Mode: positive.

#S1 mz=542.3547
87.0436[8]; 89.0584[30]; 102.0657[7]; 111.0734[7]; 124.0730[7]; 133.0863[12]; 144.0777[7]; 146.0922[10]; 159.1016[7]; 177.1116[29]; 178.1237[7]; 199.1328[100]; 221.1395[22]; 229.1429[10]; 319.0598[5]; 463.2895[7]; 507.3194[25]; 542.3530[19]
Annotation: Tentative composition C25H52NO11+. A better scan would help confirm this. Estimated probability 0.80. Eluted at 4.1 min.
Annotated peaks: 542.3530 C25H52NO11+ precursor | 463.2895 C23H43O9+ (C2H9NO2 lost) | 229.1429 C12H21O4+ | 221.1395 C13H19NO2+• | 199.1328 C11H19O3+ | 159.1016 C8H15O3+ | 87.0436 C4H7O2+

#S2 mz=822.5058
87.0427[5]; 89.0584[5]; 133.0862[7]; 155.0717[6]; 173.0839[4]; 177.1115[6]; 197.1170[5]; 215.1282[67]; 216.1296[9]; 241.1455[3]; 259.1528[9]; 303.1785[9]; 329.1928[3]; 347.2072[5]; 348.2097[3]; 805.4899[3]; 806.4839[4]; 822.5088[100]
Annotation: Ion C37H76NO18+, likely [M+NH4]+ of C37H72O18; structure open. Estimated probability 0.88. Eluted at 4.0 min.
Chance of each structure for C37H72O18 [M+NH4]+: O=C(O)CCCCCCCC(=O)OCCOCCOCCOCCOCCOCCOCCOCCOCCOCCOCCOCCOCCOCCO (in silico) 0.19 | not listed 0.81
Annotated peaks: 822.5088 C37H76NO18+ precursor | 347.2072 C17H31O7+ | 303.1785 C15H27O6+ | 259.1528 C13H23O5+ | 215.1282 C11H19O4+ | 197.1170 C11H17O3+

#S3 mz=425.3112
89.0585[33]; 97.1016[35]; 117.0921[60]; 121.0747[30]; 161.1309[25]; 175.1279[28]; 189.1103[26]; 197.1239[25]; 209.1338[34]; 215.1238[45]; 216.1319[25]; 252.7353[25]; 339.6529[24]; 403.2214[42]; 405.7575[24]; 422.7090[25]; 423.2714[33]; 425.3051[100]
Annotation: Tentative composition C21H45O8+. A better scan would help confirm this. Eluted at 4.0 min.

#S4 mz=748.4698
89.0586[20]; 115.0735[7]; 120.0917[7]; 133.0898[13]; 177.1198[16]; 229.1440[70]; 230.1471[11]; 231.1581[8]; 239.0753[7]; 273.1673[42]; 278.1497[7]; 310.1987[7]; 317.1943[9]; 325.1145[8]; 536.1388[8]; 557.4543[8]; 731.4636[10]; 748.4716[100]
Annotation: Ion C34H70NO16+, likely [M+NH4]+ of C34H66O16; structure open. A better scan would help confirm this. Estimated probability 0.77. Eluted at 4.2 min.
Chance of each structure for C34H66O16 [M+NH4]+: O=C(O)CCCCCCCCC(=O)OCCOCCOCCOCCOCCOCCOCCOCCOCCOCCOCCOCCO (in silico) 0.06 | O=C(CCCCCCCCC(=O)OCCOCCOCCOCCOCCOCCO)OCCOCCOCCOCCOCCOCCO (in silico) 0.05 | not listed 0.89
Annotated peaks: 748.4716 C34H70NO16+ precursor | 325.1145 C15H19NO7+• | 317.1943 C16H29O6+ | 278.1497 C16H22O4+• | 273.1673 C14H25O5+ | 239.0753 C8H15O8+ | 231.1581 C12H23O4+ | 229.1440 C12H21O4+ | 89.0586 C4H9O2+

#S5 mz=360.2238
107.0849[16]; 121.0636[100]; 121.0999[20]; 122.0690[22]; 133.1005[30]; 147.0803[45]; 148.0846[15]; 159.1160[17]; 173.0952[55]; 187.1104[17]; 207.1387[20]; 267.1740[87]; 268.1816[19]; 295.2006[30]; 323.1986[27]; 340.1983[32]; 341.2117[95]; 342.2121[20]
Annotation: Neutral losses: H2O to 342.2121. By mass alone: 159.1160 C12H15+, 107.0849 C8H11+. Formula: undetermined. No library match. Eluted at 4.1 min.

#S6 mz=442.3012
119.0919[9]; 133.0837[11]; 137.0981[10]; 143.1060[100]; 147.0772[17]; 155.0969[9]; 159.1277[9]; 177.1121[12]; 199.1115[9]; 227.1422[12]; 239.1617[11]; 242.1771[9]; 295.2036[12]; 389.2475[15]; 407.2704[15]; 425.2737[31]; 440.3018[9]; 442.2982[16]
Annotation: Tentatively CCCCCC(=O)OCCOCCOCCOCCOCCOCCOCCO (C20H40O9, [M+NH4]+). A better scan would help confirm this. Estimated probability 0.69. Eluted at 4.2 min.
Chance of each structure for C20H40O9 [M+NH4]+: CCCCCC(=O)OCCOCCOCCOCCOCCOCCOCCO 0.69 | not listed 0.31
Annotated peaks: 442.2982 C20H44NO9+ precursor | 425.2737 C20H41O9+ (NH3 lost) | 227.1422 C16H19O+ | 199.1115 C14H15O+ | 143.1060 C8H15O2+

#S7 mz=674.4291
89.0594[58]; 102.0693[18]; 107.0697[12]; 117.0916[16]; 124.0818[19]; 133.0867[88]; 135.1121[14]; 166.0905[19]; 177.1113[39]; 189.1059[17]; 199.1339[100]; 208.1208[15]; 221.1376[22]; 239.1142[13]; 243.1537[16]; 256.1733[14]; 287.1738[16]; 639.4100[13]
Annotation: Tentative composition C31H64NO14+. A better scan would help confirm this. Estimated probability 0.76. Eluted at 4.2 min.
Annotated peaks: 239.1142 C12H17NO4+• | 221.1376 C10H21O5+ | 199.1339 C14H17N+• | 117.0916 C6H13O2+ | 107.0697 C4H11O3+ | 89.0594 C4H9O2+

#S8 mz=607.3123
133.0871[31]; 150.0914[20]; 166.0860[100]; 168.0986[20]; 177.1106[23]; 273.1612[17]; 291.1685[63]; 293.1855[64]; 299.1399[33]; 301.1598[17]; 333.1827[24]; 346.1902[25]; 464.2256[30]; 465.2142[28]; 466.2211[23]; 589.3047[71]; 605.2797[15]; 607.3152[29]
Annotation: Ion C33H43N4O7+, likely [M+H]+ of C33H42N4O7; structure open. Likely class: Tetrapyrroles and derivatives. A better scan would help confirm this. Estimated probability 0.91. Eluted at 4.2 min.
Annotated peaks: 607.3152 C33H43N4O7+ precursor | 466.2211 C27H32NO6+ (C6H11N3O lost) | 464.2256 C22H32N4O7+• | 346.1902 C22H24N3O+ | 301.1598 C22H21O+ | 299.1399 C17H19N2O3+ | 293.1855 C16H25N2O3+ | 291.1685 C16H23N2O3+ | 168.0986 C4H14N3O4+ | 166.0860 C9H12NO2+ | 150.0914 C9H12NO+

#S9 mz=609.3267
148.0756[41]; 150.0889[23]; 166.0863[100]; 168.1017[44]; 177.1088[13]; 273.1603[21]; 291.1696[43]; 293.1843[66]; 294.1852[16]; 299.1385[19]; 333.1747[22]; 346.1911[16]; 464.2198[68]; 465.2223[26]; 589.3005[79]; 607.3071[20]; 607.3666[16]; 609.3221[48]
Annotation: Ion C33H45N4O7+, likely [M+H]+ of C33H44N4O7; structure open. Estimated probability 0.79. Eluted at 4.2 min.
Annotated peaks: 609.3221 C33H45N4O7+ precursor | 346.1911 C22H24N3O+ | 333.1747 C13H25N4O6+ | 299.1385 C17H19N2O3+ | 293.1843 C16H25N2O3+ | 291.1696 C16H23N2O3+ | 273.1603 C16H21N2O2+ | 168.1017 C9H14NO2+ | 166.0863 C9H12NO2+ | 148.0756 C9H10NO+

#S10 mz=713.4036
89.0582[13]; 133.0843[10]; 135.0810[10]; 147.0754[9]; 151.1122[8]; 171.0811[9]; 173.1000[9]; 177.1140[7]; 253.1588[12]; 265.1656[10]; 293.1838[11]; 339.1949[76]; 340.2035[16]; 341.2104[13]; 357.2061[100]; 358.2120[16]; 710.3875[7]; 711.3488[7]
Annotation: Tentative composition C44H57O8+. Estimated probability 0.58. Eluted at 4.1 min.
Annotated peaks: 357.2061 C22H29O4+ | 341.2104 C22H29O3+ | 340.2035 C22H28O3+• | 339.1949 C22H27O3+ | 265.1656 C12H25O6+ | 253.1588 C18H21O+ | 171.0811 C12H11O+ | 151.1122 C10H15O+ | 135.0810 C9H11O+

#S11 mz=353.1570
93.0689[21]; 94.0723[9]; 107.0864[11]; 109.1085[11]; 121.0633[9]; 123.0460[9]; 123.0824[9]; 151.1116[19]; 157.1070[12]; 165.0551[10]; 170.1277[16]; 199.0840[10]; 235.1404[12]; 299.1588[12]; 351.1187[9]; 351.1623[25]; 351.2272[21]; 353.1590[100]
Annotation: By mass alone: 93.0689 C7H9+. Formula: undetermined. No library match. Eluted at 4.2 min.

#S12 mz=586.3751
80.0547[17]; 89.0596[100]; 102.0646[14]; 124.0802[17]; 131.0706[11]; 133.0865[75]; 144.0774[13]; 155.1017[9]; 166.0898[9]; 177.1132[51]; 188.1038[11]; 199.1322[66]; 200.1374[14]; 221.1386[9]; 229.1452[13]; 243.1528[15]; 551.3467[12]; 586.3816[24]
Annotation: Tentative composition C27H56NO12+. A better scan would help confirm this. Estimated probability 0.72. Eluted at 4.1 min.
Annotated peaks: 586.3816 C27H56NO12+ precursor | 229.1452 C15H19NO+• | 221.1386 C10H21O5+ | 199.1322 C11H19O3+ | 131.0706 C6H11O3+ | 89.0596 C4H9O2+

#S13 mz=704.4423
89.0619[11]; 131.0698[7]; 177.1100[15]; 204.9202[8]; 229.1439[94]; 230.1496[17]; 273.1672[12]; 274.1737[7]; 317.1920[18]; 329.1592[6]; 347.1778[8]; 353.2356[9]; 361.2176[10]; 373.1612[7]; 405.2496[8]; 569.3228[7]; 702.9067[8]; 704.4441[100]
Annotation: Ion C32H66NO15+, likely [M+NH4]+ of C32H62O15; structure open. A better scan would help confirm this. Estimated probability 0.87. Eluted at 4.2 min.
Chance of each structure for C32H62O15 [M+NH4]+: O=C(O)CCCCCCCCC(=O)OCCOCCOCCOCCOCCOCCOCCOCCOCCOCCOCCO (in silico) 0.10 | O=C(CCCCCCCCC(=O)OCCOCCOCCOCCOCCOCCO)OCCOCCOCCOCCOCCO (in silico) 0.03 | not listed 0.87
Annotated peaks: 704.4441 C32H66NO15+ precursor | 361.2176 C25H29O2+ | 347.1778 C27H23+ | 329.1592 C16H25O7+ | 229.1439 C12H21O4+ | 131.0698 C6H11O3+

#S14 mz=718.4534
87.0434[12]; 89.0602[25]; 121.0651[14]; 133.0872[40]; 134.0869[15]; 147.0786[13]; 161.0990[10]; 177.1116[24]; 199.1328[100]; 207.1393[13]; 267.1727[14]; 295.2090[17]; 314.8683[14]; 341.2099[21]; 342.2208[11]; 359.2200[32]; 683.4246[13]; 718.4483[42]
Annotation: Tentative composition C33H68NO15+. A better scan would help confirm this. Estimated probability 0.76. Eluted at 4.2 min.
Annotated peaks: 718.4483 C33H68NO15+ precursor | 359.2200 C22H31O4+ | 342.2208 C25H28N+ | 341.2099 C22H29O3+ | 295.2090 C14H31O6+ | 267.1727 C19H23O+ | 199.1328 C11H19O3+ | 121.0651 C8H9O+ | 89.0602 C4H9O2+ | 87.0434 C4H7O2+

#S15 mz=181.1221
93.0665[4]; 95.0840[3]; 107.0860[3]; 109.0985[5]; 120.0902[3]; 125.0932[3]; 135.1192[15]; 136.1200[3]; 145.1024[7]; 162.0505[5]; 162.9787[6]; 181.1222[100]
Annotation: Composition C11H17O2+; not identified further. Eluted at 4.2 min.

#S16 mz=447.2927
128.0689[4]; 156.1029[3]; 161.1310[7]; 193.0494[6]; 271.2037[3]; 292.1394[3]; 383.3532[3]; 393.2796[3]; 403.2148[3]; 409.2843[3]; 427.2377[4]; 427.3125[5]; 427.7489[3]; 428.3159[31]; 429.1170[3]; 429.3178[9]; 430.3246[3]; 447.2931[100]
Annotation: Tentative composition C21H44NaO8+. This ion alone may not settle the call. Eluted at 4.0 min.

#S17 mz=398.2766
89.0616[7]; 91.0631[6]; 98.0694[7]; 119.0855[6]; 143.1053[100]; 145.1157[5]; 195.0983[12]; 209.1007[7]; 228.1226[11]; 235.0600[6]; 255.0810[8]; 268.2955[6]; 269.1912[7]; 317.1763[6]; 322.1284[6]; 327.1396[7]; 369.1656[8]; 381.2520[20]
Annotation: Tentative composition C18H40NO8+. A better scan would help confirm this. Estimated probability 0.78. Eluted at 4.1 min.
Annotated peaks: 209.1007 C8H17O6+ (C10H23NO2 lost) | 143.1053 C8H15O2+ | 119.0855 C9H11+

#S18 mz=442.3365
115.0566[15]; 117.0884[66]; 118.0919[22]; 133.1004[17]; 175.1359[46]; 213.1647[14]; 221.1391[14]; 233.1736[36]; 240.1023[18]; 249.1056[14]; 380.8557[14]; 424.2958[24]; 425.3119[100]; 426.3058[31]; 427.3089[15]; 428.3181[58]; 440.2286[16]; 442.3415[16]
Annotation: Tentative composition C21H48NO8+. Eluted at 4.0 min.

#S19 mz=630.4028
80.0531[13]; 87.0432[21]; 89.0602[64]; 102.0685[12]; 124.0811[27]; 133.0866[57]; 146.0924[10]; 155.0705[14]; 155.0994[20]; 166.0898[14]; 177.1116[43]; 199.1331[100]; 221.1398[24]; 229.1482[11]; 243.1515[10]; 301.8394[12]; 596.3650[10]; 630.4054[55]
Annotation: Tentative composition C29H60NO13+. A better scan would help confirm this. Estimated probability 0.83. Eluted at 4.2 min.
Annotated peaks: 630.4054 C29H60NO13+ precursor | 596.3650 C28H54NO12+ (CH6O lost) | 221.1398 C13H19NO2+• | 199.1331 C11H19O3+ | 155.0705 C8H11O3+ | 89.0602 C4H9O2+ | 87.0432 C4H7O2+

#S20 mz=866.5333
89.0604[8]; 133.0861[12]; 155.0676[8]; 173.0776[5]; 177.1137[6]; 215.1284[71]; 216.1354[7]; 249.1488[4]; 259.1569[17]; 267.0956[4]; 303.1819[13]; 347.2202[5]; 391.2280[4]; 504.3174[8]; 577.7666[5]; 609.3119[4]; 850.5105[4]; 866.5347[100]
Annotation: Composition C39H80NO19+; not identified further. A better scan would help confirm this. Estimated probability 0.93. Eluted at 4.1 min.
Annotated peaks: 866.5347 C39H80NO19+ precursor | 347.2202 C21H31O4+ | 303.1819 C18H25NO3+• | 259.1569 C16H21NO2+• | 249.1488 C15H21O3+ | 215.1284 C11H19O4+ | 89.0604 C4H9O2+

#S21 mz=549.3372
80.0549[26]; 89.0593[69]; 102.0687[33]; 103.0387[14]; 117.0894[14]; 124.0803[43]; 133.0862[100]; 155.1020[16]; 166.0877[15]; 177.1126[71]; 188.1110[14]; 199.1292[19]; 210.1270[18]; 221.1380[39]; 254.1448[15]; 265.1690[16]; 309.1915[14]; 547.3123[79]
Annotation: By mass alone: 103.0387 C4H7O3+, 89.0593 C4H9O2+. Formula: undetermined. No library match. Eluted at 4.0 min.

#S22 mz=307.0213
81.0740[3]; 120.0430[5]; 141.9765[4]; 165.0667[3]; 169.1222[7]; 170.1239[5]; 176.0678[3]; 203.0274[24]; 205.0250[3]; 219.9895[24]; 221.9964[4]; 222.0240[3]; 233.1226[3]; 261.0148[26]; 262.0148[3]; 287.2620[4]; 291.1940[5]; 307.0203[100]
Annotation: Tentative composition C13H11N2O3S2+. Eluted at 4.2 min.

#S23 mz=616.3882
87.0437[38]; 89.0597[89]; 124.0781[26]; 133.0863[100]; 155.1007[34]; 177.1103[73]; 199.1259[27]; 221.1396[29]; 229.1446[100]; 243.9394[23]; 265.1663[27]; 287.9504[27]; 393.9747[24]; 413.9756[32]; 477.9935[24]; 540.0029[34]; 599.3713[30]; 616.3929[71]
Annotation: Tentative composition C28H58NO13+. A better scan would help confirm this. Some main peaks are unassigned, so the spectrum may be mixed. Eluted at 4.1 min.

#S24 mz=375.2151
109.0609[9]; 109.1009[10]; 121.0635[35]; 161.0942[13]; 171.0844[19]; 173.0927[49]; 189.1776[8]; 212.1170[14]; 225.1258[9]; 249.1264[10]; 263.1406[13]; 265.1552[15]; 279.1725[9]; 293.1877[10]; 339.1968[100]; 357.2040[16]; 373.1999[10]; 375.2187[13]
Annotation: Ion C22H31O5+, likely [M+H]+ of C22H30O5; structure open. Estimated probability 0.87. Eluted at 4.0 min.
Chance of each structure for C22H30O5 [M+H]+: methylprednisolone, CC1CC2C(C(O)CC3(C)C2CCC3(O)C(=O)CO)C2(C)C=CC(=O)C=C12 0.12 | CC1CC2C3CC=C4CC(=O)C=CC4(C)C3C(O)CC2(C)C1(O)C(=O)CO (in silico) 0.05 | CC12C=CC(=O)C=C1CC(O)C1C2CCC2(C)C1CCC2(O)CCC(=O)O 0.04 | not listed 0.79
Annotated peaks: 375.2187 C22H31O5+ precursor | 357.2040 C22H29O4+ (H2O lost) | 339.1968 C22H27O3+ (2 H2O lost) | 293.1877 C21H25O+ (CH6O4 lost) | 279.1725 C20H23O+ (C2H8O4 lost) | 225.1258 C16H17O+ (C6H14O4 lost) | 121.0635 C8H9O+ | 109.1009 C8H13+

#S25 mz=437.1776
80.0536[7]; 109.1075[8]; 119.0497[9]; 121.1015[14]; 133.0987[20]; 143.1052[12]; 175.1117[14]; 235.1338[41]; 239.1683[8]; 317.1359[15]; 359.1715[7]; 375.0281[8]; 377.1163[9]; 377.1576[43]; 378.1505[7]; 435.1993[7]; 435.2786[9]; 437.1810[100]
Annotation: Neutral losses: C2H4O2 to 377.1576. By mass alone: 121.1015 C9H13+. Formula: undetermined. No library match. Eluted at 4.2 min.

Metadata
Organism: Homo sapiens
Mass spectrometer: maXis
Study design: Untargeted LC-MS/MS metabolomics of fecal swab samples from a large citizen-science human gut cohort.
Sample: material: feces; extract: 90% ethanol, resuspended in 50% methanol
Title: AmericanGut3K dataset
MassIVE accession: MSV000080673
